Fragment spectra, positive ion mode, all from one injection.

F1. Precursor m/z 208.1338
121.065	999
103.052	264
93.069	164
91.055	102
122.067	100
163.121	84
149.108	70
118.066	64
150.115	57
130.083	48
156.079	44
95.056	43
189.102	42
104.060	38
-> Best ion formula, uncertain: C12H18NO2+. Another ion of the same compound would help confirm this. Estimated probability 0.78. Observed at 0.5 min.

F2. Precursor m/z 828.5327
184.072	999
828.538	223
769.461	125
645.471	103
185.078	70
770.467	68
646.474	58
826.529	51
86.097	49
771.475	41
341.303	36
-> Best ion formula, uncertain: C44H79NO11P+. Estimated probability 0.59. Observed at 8.3 min.
Possible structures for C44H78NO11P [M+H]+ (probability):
- CCCCCC=CCC1C(=CC2OC2CCCC(=O)OC(COC(=O)CCCCCCCCCCCCCCC)COP(=O)([O-])OCC[N+](C)(C)C)C(=O)CC1O (0.41)
- other (0.59)

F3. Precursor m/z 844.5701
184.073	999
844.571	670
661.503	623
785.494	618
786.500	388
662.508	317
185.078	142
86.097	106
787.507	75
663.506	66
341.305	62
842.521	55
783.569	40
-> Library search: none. No formula scored well. Precursor loses C3H9N to 785.494. Small ions: 86.097 C5H12N+. Observed at 8.6 min.

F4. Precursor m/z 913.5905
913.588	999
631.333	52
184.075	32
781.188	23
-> Best ion formula, uncertain: C48H86N2O12P+. Estimated probability 0.53. Observed at 10.5 min.
Possible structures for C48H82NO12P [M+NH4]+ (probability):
- CCC=CCC=CCC=CCC=CCCCCCCC(=O)OC(COC(=O)CCCC=CCC1C(O)CC(O)OC1C=CC(O)CCCCC)COP(=O)([O-])OCC[N+](C)(C)C (0.08)
- other (0.92)

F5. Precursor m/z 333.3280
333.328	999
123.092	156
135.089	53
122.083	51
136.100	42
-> [M]+ of C22H41N2; a weak lead is N,N-dimethyl-1-pentadecylpyridin-1-ium-4-amine, CCCCCCCCCCCCCCC[n+]1ccc(N(C)C)cc1 or something close to it. Estimated probability 0.57. Observed at 10.6 min.
Possible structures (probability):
- N,N-dimethyl-1-pentadecylpyridin-1-ium-4-amine, CCCCCCCCCCCCCCC[n+]1ccc(N(C)C)cc1 as [M]+ (0.57)
- 2,6-dimethyl-N-pentadecylpyridin-4-amine, CCCCCCCCCCCCCCCNc1cc(C)nc(C)c1 as [M+H]+ (0.04)
- other (0.39)

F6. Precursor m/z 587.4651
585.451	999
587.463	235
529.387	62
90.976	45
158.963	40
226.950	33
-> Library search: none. Ranked ion formulas (unconfirmed): C37H63O5+ (68% of fragment height). Observed at 11.4 min.

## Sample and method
Source given for the study: food metagenome
Acquired on: maXis
Study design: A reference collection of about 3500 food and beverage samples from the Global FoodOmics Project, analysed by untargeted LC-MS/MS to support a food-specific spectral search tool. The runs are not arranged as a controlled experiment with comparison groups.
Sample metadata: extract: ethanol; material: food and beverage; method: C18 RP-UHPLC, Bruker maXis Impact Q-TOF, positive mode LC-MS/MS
Study: Global Foodomics dataset 3500
Accession: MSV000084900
